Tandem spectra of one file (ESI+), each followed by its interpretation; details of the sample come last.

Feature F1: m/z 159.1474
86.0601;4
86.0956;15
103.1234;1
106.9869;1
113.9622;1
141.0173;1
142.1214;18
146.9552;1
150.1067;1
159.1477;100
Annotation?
Likely formula C8H18N2O ([M+H]+, ion C8H19N2O+). Estimated probability 0.74. Retention time: 0.6 min.
Peak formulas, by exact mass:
- m/z 86.0601 C4H8NO+ (C4H11N lost)
- m/z 86.0956 C5H12N+ (C3H7NO lost)
- m/z 103.1234 C5H15N2+ (C3H4O lost)
- m/z 142.1214 C8H16NO+ (NH3 lost)
- m/z 159.1477 C8H19N2O+ precursor

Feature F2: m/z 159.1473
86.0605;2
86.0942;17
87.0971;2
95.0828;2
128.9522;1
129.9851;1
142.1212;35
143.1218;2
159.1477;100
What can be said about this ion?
Mass differences fit NH3 to 142.1212. Retention time: 0.6 min.

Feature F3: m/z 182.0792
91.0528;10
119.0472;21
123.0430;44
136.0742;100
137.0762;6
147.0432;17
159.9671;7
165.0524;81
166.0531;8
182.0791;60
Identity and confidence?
Mass differences fit NH3 to 165.0524, CH2O2 to 136.0742. Retention time: 0.6 min.

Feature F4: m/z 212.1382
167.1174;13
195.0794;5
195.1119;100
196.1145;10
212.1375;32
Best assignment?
Ion formula C10H18N3O2+; adduct and structure open. A better scan would help confirm this. Estimated probability 0.95. Retention time: 0.6 min.
Structure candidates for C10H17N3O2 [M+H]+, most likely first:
- NCCCC1NC(=O)C2CCCN2C1=O, p=0.23
- not listed, p=0.77
Peak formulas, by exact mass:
- m/z 167.1174 C9H15N2O+ (CH3NO lost)
- m/z 195.1119 C10H15N2O2+ (NH3 lost)
- m/z 212.1375 C10H18N3O2+ precursor

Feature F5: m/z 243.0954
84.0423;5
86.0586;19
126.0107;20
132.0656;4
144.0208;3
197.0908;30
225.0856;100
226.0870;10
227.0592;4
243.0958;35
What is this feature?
Best ion formula, uncertain: C8H16N2NaO5+. This ion alone may not settle the call. Retention time: 0.6 min.

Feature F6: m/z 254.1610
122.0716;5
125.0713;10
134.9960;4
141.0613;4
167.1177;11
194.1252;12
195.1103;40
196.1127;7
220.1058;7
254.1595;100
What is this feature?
Tentatively Verpacamide A, NC(N)=NCCCC1NC(=O)C2CCCN2C1=O or a related isomer (C11H19N5O2, [M+H]+). A better scan would help confirm this. Estimated probability 0.62. Retention time: 0.6 min.
Structure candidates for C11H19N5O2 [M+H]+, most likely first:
- Verpacamide A, NC(N)=NCCCC1NC(=O)C2CCCN2C1=O, p=0.62
- not listed, p=0.38
Peak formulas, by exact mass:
- m/z 122.0716 C6H8N3+ (C5H12N2O2 lost)
- m/z 125.0713 C6H9N2O+ (C5H11N3O lost)
- m/z 167.1177 C9H15N2O+ (C2H5N3O lost)
- m/z 195.1103 C8H13N5O+•
- m/z 254.1595 C11H20N5O2+ precursor

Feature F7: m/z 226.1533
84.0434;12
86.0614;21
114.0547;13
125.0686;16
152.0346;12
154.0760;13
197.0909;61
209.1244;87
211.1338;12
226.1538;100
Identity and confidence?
Best ion formula, uncertain: C11H20N3O2+. A better scan would help confirm this. Retention time: 0.6 min.

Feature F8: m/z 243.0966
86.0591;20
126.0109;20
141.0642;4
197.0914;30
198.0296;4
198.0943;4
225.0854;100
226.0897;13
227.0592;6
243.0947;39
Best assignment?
Best ion formula, uncertain: C10H15N2O5+. This ion alone may not settle the call. Estimated probability 0.64. Retention time: 0.6 min.
Peak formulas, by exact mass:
- m/z 86.0591 C4H8NO+ (C6H7NO4 lost)
- m/z 197.0914 C9H13N2O3+ (CH2O2 lost)
- m/z 225.0854 C10H13N2O4+ (H2O lost)
- m/z 243.0947 C10H15N2O5+ precursor

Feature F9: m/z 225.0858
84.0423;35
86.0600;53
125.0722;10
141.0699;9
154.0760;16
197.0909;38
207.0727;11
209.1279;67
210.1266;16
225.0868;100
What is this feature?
Best ion formula, uncertain: C10H13N2O4+. Retention time: 0.6 min.

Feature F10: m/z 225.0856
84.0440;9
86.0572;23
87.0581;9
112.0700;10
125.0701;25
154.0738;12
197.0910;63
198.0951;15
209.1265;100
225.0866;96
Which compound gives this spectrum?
Best ion formula, uncertain: C10H13N2O4+. Retention time: 0.7 min.

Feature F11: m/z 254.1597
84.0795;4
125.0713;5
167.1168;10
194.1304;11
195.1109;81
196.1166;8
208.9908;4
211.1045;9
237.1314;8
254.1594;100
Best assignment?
Best ion formula, uncertain: C11H20N5O2+. This spectrum alone may not be enough to confirm it. Estimated probability 0.68. Retention time: 0.7 min.
Structure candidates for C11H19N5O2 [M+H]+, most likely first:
- Verpacamide A, NC(N)=NCCCC1NC(=O)C2CCCN2C1=O, p=0.35
- not listed, p=0.65
Peak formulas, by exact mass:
- m/z 125.0713 C6H9N2O+ (C5H11N3O lost)
- m/z 167.1168 C9H15N2O+ (C2H5N3O lost)
- m/z 195.1109 C8H13N5O+•
- m/z 254.1594 C11H20N5O2+ precursor

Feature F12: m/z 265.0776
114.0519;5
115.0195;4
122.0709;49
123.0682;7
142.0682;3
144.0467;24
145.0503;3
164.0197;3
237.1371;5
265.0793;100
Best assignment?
Likely formula C10H14N2O5 ([M+Na]+, ion C10H14N2NaO5+). This ion alone may not settle the call. Estimated probability 0.86. Retention time: 0.7 min.
Peak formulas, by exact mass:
- m/z 114.0519 C3H9NNaO2+ (C7H5NO3 lost)
- m/z 123.0682 C7H9NO+•
- m/z 265.0793 C10H14N2NaO5+ precursor

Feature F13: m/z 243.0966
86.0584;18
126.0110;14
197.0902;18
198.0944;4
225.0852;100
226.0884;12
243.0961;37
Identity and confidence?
Best ion formula, uncertain: C10H15N2O5+. This ion alone may not settle the call. Estimated probability 0.66. Retention time: 0.7 min.
Peak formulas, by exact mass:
- m/z 225.0852 C10H13N2O4+ (H2O lost)
- m/z 243.0961 C10H15N2O5+ precursor

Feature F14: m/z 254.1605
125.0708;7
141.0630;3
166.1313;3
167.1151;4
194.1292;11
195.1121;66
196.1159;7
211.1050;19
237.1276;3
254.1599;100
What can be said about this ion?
Likely formula C11H19N5O2 ([M+H]+, ion C11H20N5O2+). A better scan would help confirm this. Estimated probability 0.82. Retention time: 0.7 min.
Structure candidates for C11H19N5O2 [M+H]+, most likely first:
- Verpacamide A, NC(N)=NCCCC1NC(=O)C2CCCN2C1=O, p=0.41
- not listed, p=0.59
Peak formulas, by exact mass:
- m/z 125.0708 C6H9N2O+ (C5H11N3O lost)
- m/z 194.1292 C10H16N3O+ (CH4N2O lost)
- m/z 195.1121 C10H15N2O2+ (CH5N3 lost)
- m/z 211.1050 C8H13N5O2+•
- m/z 254.1599 C11H20N5O2+ precursor

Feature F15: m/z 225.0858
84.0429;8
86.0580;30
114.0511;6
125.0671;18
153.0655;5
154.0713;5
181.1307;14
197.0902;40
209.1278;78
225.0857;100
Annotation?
Ion formula C10H13N2O4+; adduct and structure open. A better scan would help confirm this. Retention time: 0.7 min.

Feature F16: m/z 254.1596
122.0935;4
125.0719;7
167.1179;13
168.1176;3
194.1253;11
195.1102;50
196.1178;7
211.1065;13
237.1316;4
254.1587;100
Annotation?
Small ions: 167.1179 C9H15N2O+. Candidate ion formulas, none certain: C10H24NO6+ (score 0.25, explains 39%). Retention time: 0.7 min.

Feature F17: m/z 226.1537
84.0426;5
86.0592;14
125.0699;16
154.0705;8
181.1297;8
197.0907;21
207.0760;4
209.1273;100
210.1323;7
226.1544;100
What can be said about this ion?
Likely formula C11H19N3O2 ([M+H]+, ion C11H20N3O2+). A better scan would help confirm this. Estimated probability 0.73. Retention time: 0.7 min.
Peak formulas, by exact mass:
- m/z 86.0592 C4H8NO+ (C7H12N2O lost)
- m/z 125.0699 C6H9N2O+ (C5H11NO lost)
- m/z 209.1273 C11H17N2O2+ (NH3 lost)
- m/z 226.1544 C11H20N3O2+ precursor

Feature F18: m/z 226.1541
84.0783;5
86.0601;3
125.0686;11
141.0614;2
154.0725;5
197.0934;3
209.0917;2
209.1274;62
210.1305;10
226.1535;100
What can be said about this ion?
Likely formula C11H19N3O2 ([M+H]+, ion C11H20N3O2+). A better scan would help confirm this. Estimated probability 0.75. Retention time: 0.7 min.
Peak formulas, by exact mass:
- m/z 86.0601 C4H8NO+ (C7H12N2O lost)
- m/z 209.1274 C11H17N2O2+ (NH3 lost)
- m/z 226.1535 C11H20N3O2+ precursor

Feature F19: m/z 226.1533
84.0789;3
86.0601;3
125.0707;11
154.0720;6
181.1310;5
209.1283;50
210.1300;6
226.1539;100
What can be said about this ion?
Likely formula C11H19N3O2 ([M+H]+, ion C11H20N3O2+). A better scan would help confirm this. Estimated probability 0.70. Retention time: 0.7 min.
Peak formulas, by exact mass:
- m/z 86.0601 C4H8NO+ (C7H12N2O lost)
- m/z 125.0707 C6H9N2O+ (C5H11NO lost)
- m/z 209.1283 C11H17N2O2+ (NH3 lost)
- m/z 226.1539 C11H20N3O2+ precursor

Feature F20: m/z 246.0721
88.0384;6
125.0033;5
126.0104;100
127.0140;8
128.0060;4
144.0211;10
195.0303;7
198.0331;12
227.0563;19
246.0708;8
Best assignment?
Reads as iron adduct ion (FeC10H22OS+). Estimated probability 0.53. Retention time: 0.7 min.

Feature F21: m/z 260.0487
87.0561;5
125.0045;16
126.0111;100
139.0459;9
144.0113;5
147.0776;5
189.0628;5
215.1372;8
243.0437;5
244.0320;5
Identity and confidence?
Candidate ion formulas, none certain: C12H10N3O2S+ (score 0.39, explains 47%). Retention time: 0.7 min.

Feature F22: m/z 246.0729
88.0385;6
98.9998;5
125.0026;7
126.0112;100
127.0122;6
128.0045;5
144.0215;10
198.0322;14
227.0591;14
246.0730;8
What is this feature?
Reads as iron adduct ion (FeC10H22OS+). Estimated probability 0.53. Retention time: 0.8 min.

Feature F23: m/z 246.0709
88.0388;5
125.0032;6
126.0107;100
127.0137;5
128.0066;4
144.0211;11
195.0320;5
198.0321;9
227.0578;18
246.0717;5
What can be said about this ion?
Reads as iron adduct ion (FeC10H22OS+). Estimated probability 0.53. Retention time: 0.8 min.

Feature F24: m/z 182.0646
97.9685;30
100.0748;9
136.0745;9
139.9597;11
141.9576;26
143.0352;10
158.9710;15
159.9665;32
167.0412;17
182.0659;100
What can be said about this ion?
Not annotated. Retention time: 0.8 min.

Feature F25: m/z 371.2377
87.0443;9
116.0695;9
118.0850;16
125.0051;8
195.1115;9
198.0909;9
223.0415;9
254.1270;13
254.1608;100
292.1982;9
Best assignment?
Small ions: 116.0695 C5H10NO2+, 87.0443 C4H7O2+. Retention time: 0.9 min.

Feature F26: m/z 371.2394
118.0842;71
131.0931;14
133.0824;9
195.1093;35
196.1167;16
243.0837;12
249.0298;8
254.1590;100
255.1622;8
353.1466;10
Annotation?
Not annotated. Retention time: 1.0 min.

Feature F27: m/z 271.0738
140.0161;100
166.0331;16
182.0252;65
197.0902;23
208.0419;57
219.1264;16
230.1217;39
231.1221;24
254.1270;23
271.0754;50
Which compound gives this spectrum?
Best ion formula, uncertain: C11H15N2O4S+. Retention time: 1.1 min.

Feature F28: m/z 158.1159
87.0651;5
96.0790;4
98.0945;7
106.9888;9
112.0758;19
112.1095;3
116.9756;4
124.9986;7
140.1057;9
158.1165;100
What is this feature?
Mass differences fit H2O to 140.1057, CH2O2 to 112.1095, C2H4O2 to 98.0945. Small ions: 112.0758 C6H10NO+. Retention time: 1.9 min.

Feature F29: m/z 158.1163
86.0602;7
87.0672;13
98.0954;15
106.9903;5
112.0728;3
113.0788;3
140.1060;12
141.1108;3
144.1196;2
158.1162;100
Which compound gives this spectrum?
Mass differences fit H2O to 140.1060, C2H4O2 to 98.0954. Small ions: 98.0954 C6H12N+, 86.0602 C4H8NO+. Retention time: 1.9 min.

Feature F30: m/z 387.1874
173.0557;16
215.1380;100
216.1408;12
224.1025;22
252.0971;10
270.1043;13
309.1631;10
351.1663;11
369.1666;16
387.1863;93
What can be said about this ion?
Mass differences fit 2 H2O to 351.1663. Retention time: 2.0 min.

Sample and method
Source: Homo sapiens
Mass spectrometer: maXis impact HD
Study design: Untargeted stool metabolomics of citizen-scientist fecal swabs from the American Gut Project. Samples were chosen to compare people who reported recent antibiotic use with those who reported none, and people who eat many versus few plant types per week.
Material: stool (fecal swab)
Extract: 90% ethanol-water
Method: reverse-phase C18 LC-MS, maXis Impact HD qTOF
Dataset: American Gut Phase 1 - Metabolomics
